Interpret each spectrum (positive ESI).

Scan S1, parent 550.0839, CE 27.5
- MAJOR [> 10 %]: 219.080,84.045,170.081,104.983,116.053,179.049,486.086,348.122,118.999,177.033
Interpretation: Low-mass fragments fit 170.081 C8H12NO3+.

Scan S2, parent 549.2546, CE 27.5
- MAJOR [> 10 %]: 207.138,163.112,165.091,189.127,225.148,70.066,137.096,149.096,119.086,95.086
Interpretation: Precursor loses C12H20O10 to 225.148. Low-mass fragments fit 165.091 C10H13O2+, 163.112 C11H15O+, 149.096 C10H13O+, 137.096 C9H13O+, 119.086 C9H11+, 95.086 C7H11+.

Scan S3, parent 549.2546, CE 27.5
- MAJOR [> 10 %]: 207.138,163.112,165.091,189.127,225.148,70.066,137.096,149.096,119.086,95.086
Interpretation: Precursor loses C12H20O10 to 225.148. Low-mass fragments fit 165.091 C10H13O2+, 163.112 C11H15O+, 149.096 C10H13O+, 137.096 C9H13O+, 119.086 C9H11+, 95.086 C7H11+.

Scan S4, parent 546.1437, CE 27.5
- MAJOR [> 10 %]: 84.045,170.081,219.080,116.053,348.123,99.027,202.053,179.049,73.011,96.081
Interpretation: Low-mass fragments fit 170.081 C8H12NO3+.

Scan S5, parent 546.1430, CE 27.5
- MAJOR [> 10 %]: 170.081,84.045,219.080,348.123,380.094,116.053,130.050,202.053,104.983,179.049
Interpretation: Low-mass fragments fit 170.081 C8H12NO3+, 130.050 C5H8NO3+.

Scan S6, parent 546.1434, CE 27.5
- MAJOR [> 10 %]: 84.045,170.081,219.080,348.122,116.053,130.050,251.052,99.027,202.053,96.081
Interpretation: Low-mass fragments fit 170.081 C8H12NO3+, 130.050 C5H8NO3+, 96.081 C6H10N+.

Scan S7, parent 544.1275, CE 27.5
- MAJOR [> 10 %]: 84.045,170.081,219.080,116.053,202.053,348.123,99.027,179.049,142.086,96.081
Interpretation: Low-mass fragments fit 170.081 C8H12NO3+, 142.086 C7H12NO2+.

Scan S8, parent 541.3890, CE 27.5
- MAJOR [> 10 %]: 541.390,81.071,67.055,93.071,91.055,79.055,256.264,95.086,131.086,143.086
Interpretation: Low-mass fragments fit 143.086 C11H11+, 131.086 C10H11+, 95.086 C7H11+.

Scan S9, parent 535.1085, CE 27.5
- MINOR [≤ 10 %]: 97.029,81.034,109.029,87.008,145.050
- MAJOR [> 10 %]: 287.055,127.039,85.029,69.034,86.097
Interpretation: Low-mass fragments fit 145.050 C6H9O4+, 127.039 C6H7O3+, 109.029 C6H5O2+, 97.029 C5H5O2+.

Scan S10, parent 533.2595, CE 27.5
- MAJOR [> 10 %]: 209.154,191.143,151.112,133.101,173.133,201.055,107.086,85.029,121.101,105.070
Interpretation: Precursor loses C12H20O10 to 209.154. Low-mass fragments fit 173.133 C13H17+, 151.112 C10H15O+, 133.101 C10H13+, 121.101 C9H13+, 107.086 C8H11+, 105.070 C8H9+.

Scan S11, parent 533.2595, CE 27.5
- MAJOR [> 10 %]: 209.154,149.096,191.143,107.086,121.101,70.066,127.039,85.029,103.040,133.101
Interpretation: Precursor loses C12H20O10 to 209.154. Low-mass fragments fit 149.096 C10H13O+, 133.101 C10H13+, 127.039 C6H7O3+, 121.101 C9H13+, 107.086 C8H11+, 103.040 C4H7O3+.

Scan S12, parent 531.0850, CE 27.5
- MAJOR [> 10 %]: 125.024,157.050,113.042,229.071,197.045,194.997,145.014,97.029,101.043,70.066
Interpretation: Low-mass fragments fit 157.050 C7H9O4+, 125.024 C6H5O3+, 97.029 C5H5O2+.

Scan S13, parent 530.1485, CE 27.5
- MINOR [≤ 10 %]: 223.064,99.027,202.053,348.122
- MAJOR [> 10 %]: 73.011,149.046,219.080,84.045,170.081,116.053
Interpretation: Likely siloxane background ion. Confidence 0.95.

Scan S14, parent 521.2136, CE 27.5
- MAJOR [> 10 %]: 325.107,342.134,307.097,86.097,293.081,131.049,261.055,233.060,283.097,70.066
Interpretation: Unknown.

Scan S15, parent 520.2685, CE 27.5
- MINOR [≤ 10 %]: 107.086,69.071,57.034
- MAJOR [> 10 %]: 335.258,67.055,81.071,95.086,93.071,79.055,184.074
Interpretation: A weak lead: LPS 18:3, C24H42NO9P, [M+H]+. Confidence 0.51.
Peaks: 335.258 C21H35O3+; 184.074 C5H15NO4P+; 107.086 C8H11+; 95.086 C7H11+; 93.071 C7H9+; 81.071 C6H9+; 79.055 C6H7+; 69.071 C5H9+; 67.055 C5H7+; 57.034 C3H5O+

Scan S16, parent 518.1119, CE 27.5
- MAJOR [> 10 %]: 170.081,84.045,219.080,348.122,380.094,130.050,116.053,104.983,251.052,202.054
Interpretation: Low-mass fragments fit 170.081 C8H12NO3+, 130.050 C5H8NO3+.

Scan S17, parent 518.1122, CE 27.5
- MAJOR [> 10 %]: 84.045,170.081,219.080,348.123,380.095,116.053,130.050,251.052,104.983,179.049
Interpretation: Low-mass fragments fit 170.081 C8H12NO3+, 130.050 C5H8NO3+.

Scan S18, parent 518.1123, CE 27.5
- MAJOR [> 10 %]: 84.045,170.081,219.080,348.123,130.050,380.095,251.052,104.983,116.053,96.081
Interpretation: Low-mass fragments fit 170.081 C8H12NO3+, 130.050 C5H8NO3+, 96.081 C6H10N+.

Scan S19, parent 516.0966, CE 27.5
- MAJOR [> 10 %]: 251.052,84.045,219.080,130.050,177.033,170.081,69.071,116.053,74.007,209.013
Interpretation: Low-mass fragments fit 170.081 C8H12NO3+, 130.050 C5H8NO3+.

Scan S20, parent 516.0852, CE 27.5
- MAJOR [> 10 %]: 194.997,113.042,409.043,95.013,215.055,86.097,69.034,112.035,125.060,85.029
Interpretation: Low-mass fragments fit 125.060 C7H9O2+, 95.013 C5H3O2+, 86.097 C5H12N+. Commonly read as 86.097 (leucine or isoleucine immonium), though other structures fit.

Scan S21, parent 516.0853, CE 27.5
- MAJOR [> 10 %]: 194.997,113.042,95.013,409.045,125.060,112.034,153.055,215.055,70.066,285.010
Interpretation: Low-mass fragments fit 153.055 C8H9O3+, 125.060 C7H9O2+, 95.013 C5H3O2+.

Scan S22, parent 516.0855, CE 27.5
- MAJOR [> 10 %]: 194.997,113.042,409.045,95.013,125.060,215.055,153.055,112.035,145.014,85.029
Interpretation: Low-mass fragments fit 153.055 C8H9O3+, 125.060 C7H9O2+, 95.013 C5H3O2+.

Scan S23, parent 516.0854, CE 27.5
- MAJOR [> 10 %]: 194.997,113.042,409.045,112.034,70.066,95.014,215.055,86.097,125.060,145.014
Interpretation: Low-mass fragments fit 125.060 C7H9O2+.

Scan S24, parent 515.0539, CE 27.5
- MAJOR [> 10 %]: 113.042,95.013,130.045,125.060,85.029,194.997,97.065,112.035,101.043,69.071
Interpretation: Low-mass fragments fit 125.060 C7H9O2+, 95.013 C5H3O2+. Ranked ion formulas (unconfirmed): C18H19N4O10S2+, score 0.09.

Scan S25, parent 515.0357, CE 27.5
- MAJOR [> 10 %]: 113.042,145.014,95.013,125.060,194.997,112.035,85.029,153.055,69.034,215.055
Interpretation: Low-mass fragments fit 153.055 C8H9O3+, 125.060 C7H9O2+.

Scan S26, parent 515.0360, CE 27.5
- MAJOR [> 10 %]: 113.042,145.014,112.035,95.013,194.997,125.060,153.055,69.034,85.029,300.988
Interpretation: Low-mass fragments fit 153.055 C8H9O3+, 125.060 C7H9O2+, 95.013 C5H3O2+.

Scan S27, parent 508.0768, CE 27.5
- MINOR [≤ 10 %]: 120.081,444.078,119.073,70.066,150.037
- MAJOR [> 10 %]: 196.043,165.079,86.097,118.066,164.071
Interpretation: Low-mass fragments fit 120.081 C8H10N+, 118.066 C8H8N+.

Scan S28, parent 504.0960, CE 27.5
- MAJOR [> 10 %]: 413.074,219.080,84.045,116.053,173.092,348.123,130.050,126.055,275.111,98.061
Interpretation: Low-mass fragments fit 173.092 C7H13N2O3+, 130.050 C5H8NO3+, 126.055 C6H8NO2+, 98.061 C5H8NO+.

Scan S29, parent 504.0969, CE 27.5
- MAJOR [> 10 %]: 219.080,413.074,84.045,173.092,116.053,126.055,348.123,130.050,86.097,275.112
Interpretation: Low-mass fragments fit 173.092 C7H13N2O3+, 130.050 C5H8NO3+, 126.055 C6H8NO2+.

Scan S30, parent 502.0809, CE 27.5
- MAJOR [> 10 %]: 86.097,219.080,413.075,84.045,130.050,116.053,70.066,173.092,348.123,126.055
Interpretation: Low-mass fragments fit 173.092 C7H13N2O3+, 130.050 C5H8NO3+, 126.055 C6H8NO2+.

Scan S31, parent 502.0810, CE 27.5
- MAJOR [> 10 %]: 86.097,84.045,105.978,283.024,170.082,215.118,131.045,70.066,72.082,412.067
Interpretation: Low-mass fragments fit 170.082 C8H12NO3+.

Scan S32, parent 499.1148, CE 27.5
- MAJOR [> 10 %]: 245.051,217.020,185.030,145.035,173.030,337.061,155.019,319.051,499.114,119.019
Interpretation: Precursor loses C6H10O5 to 337.061, C6H12O6 to 319.051. Ranked ion formulas (unconfirmed): C22H24N2NaO8S+, score 0.20.

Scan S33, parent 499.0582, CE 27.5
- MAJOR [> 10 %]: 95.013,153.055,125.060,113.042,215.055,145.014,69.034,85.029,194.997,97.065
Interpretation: Low-mass fragments fit 153.055 C8H9O3+, 125.060 C7H9O2+, 97.065 C6H9O+, 95.013 C5H3O2+.

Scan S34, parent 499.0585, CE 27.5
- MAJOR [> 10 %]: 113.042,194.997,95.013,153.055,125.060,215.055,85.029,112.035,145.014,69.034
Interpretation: Low-mass fragments fit 153.055 C8H9O3+, 125.060 C7H9O2+, 95.013 C5H3O2+.

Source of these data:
Study organism: Allium macrostemon
Acquired on: Q Exactive
Data set: Reference metabolome of Allium macrostemon, several tissues, redundant spectra removed
